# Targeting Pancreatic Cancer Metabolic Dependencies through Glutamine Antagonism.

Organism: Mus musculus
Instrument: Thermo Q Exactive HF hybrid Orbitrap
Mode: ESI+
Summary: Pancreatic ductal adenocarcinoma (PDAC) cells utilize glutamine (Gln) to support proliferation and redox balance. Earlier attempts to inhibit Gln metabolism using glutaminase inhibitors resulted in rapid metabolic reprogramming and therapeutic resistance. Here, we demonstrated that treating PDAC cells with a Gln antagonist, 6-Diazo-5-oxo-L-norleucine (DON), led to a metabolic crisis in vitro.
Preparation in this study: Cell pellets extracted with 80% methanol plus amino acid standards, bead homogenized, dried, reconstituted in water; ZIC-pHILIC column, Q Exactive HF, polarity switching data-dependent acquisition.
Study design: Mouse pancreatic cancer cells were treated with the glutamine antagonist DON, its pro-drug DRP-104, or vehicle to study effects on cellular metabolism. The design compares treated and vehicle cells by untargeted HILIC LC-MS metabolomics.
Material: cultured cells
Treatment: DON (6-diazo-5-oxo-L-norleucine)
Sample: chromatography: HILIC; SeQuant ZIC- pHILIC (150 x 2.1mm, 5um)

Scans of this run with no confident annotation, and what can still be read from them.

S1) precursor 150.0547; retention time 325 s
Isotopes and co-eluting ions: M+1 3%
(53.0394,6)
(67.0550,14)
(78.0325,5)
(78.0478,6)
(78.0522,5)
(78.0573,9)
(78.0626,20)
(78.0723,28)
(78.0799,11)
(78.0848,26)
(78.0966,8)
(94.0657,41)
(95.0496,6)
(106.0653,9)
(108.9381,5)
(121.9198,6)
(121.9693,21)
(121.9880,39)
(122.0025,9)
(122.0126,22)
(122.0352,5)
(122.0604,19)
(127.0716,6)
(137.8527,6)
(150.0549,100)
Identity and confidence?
Best ion formula, uncertain: C8H8NO2+.

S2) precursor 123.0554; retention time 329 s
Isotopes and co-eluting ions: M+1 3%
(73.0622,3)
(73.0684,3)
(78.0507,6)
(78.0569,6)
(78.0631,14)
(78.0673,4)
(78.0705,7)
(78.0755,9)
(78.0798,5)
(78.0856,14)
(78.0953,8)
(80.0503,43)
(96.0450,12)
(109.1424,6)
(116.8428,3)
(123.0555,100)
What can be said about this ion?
Losses from the precursor: HCN to 96.0450, HNCO to 80.0503. Small ions: 96.0450 C5H6NO+, 80.0503 C5H6N+.

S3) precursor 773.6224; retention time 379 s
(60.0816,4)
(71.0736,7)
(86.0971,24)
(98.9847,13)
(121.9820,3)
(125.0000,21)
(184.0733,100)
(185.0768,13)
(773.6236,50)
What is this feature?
Lipid PC O-36:2 (C44H86NO7P, [M+H]+); chains and positions are not fixed. The selected precursor is its M+1 isotope peak.

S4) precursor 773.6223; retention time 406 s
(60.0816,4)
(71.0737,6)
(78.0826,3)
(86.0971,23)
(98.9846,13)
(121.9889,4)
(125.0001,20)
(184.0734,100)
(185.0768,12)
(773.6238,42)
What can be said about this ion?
Likely the lipid PC O-36:2 (C44H86NO7P, [M+H]+). The selected precursor is its M+1 isotope peak.

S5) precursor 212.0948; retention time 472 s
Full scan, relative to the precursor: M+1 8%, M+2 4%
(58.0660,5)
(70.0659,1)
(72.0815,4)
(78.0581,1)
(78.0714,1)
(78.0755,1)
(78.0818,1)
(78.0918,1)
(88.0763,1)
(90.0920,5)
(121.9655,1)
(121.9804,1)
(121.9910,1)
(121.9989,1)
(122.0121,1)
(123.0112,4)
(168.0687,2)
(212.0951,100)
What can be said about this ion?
Composition C7H18NO4S+; not identified further. Class: Organic sulfonic acids and derivatives. A better scan would help confirm this.
Chance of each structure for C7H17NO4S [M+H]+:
- C[N+](C)(CCO)CCCS(=O)(=O)[O-] (34%)
- not listed (66%)
Peak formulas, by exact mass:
- 212.0951 C7H18NO4S+ precursor
- 123.0112 C3H7O3S+ (C4H11NO lost)
- 90.0920 C4H12NO+
- 88.0763 C4H10NO+
- 72.0815 C4H10N+
- 70.0659 C4H8N+
- 58.0660 C3H8N+

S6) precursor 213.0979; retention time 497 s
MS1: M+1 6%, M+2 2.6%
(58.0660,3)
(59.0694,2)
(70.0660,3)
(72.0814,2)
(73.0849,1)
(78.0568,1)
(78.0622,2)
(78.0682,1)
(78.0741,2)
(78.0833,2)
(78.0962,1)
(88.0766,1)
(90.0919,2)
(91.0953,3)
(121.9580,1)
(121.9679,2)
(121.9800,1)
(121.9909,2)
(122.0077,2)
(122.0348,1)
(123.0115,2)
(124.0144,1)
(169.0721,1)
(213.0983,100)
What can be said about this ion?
Losses from the precursor: C3H9NO2 to 122.0348. Small ions: 122.0348 C5H4N3O+, 90.0919 C4H12NO+, 88.0766 C4H10NO+, 72.0814 C4H10N+, 70.0660 C4H8N+, 58.0660 C3H8N+. Possible markers: 70.0660 (proline immonium).

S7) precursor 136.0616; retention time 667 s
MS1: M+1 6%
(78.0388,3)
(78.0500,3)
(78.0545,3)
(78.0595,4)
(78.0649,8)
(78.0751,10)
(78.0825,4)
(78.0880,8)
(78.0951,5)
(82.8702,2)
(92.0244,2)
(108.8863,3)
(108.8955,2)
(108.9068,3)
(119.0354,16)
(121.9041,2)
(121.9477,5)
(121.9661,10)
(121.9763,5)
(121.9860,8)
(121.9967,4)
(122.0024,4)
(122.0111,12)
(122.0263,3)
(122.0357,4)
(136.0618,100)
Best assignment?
Best ion formula, uncertain: C5H6N5+.

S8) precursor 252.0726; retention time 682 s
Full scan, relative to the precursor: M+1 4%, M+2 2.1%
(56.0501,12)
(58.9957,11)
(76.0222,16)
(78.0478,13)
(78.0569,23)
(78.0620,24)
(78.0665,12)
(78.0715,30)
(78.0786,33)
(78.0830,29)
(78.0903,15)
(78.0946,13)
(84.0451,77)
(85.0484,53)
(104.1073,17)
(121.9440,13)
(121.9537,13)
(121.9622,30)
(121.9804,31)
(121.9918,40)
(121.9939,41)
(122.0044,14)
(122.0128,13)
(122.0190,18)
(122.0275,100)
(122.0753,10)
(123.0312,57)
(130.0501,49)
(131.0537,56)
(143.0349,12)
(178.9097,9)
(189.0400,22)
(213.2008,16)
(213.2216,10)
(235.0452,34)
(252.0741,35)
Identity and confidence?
Likely gamma-Glutamylcysteine, NC(CCC(=O)NC(CS)C(=O)O)C(=O)O (C8H14N2O5S, [M+H]+). The selected precursor is its M+1 isotope peak.

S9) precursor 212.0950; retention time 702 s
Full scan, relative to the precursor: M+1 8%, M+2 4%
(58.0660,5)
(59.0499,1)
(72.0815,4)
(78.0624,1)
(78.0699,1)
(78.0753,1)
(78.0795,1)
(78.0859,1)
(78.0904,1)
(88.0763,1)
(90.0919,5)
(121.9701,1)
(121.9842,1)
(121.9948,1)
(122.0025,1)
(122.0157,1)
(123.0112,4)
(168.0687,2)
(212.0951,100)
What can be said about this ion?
Composition C7H18NO4S+; not identified further. Class: Organic sulfonic acids and derivatives. A better scan would help confirm this.
Chance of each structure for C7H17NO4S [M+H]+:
- C[N+](C)(CCO)CCCS(=O)(=O)[O-] (34%)
- not listed (66%)
Peak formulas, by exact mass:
- 212.0951 C7H18NO4S+ precursor
- 123.0112 C3H7O3S+ (C4H11NO lost)
- 90.0919 C4H12NO+
- 88.0763 C4H10NO+
- 72.0815 C4H10N+
- 59.0499 C3H7O+
- 58.0660 C3H8N+

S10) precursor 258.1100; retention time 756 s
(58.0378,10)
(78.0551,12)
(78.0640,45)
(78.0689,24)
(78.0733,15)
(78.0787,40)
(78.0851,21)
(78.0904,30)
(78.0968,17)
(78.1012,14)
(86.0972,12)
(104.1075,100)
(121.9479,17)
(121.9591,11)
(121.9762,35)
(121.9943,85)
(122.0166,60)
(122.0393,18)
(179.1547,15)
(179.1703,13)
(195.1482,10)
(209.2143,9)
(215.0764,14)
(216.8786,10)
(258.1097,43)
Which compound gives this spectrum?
Best ion formula, uncertain: C8H21NO6P+. Much of the strong signal is not assigned to this ion.

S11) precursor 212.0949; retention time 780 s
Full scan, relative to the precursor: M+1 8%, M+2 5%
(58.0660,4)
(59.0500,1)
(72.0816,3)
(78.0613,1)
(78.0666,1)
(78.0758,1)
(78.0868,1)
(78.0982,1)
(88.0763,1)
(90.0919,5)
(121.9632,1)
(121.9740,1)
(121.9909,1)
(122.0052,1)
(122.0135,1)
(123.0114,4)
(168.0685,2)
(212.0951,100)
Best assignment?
Composition C7H18NO4S+; not identified further. A better scan would help confirm this.
Chance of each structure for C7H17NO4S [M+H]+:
- C[N+](C)(CCO)CCCS(=O)(=O)[O-] (30%)
- not listed (70%)
Peak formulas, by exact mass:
- 212.0951 C7H18NO4S+ precursor
- 123.0114 C3H7O3S+ (C4H11NO lost)
- 90.0919 C4H12NO+
- 88.0763 C4H10NO+
- 72.0816 C4H10N+
- 59.0500 C3H7O+
- 58.0660 C3H8N+

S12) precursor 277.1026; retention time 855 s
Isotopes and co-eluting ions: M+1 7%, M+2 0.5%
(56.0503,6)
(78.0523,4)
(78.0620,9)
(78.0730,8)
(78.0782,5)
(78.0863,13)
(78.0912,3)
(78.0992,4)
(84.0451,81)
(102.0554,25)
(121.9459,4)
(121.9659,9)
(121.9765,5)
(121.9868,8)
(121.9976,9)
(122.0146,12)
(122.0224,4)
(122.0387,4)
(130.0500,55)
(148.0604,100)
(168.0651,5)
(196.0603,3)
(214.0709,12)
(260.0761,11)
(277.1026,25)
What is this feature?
[M+H]+ of C10H16N2O7; best candidate, uncertain: .gamma.-Glutamyl-L-glutamic Acid, NC(CCC(=O)NC(CCC(=O)O)C(=O)O)C(=O)O. Class: Carboxylic acids and derivatives. A better scan would help confirm this.
Chance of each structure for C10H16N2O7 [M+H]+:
- .gamma.-Glutamyl-L-glutamic Acid, NC(CCC(=O)NC(CCC(=O)O)C(=O)O)C(=O)O (54%)
- Glu-glu, NC(CCC(=O)O)C(=O)NC(CCC(=O)O)C(=O)O (15%)
- not listed (31%)
Peak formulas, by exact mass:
- 277.1026 C10H17N2O7+ precursor
- 148.0604 C5H10NO4+
- 130.0500 C5H8NO3+
- 102.0554 C4H8NO2+
- 84.0451 C4H6NO+
- 56.0503 C3H6N+

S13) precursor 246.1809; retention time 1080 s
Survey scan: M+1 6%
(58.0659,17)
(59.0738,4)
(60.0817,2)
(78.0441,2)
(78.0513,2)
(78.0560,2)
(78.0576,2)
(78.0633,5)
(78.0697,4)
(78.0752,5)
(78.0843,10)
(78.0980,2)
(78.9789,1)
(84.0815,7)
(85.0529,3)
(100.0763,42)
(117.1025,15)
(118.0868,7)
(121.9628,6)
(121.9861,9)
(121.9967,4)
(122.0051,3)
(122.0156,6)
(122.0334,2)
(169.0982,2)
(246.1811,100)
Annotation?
Best ion formula, uncertain: C11H24N3O3+.
Chance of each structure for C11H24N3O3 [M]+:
- C[N+](C)(C)CC(=O)NCCCCC(N)C(=O)O (30%)
- C[N+](C)(C)CC(=O)NC(CCCCN)C(=O)O (in silico) (4%)
- not listed (66%)
Peak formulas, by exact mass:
- 246.1811 C11H24N3O3+ precursor
- 169.0982 C8H13N2O2+ (C3H11NO lost)
- 118.0868 C5H12NO2+
- 117.1025 C5H13N2O+
- 100.0763 C5H10NO+
- 84.0815 C5H10N+
- 78.0560 C2H8NO2+
- 60.0817 C3H10N+
- 58.0659 C3H8N+
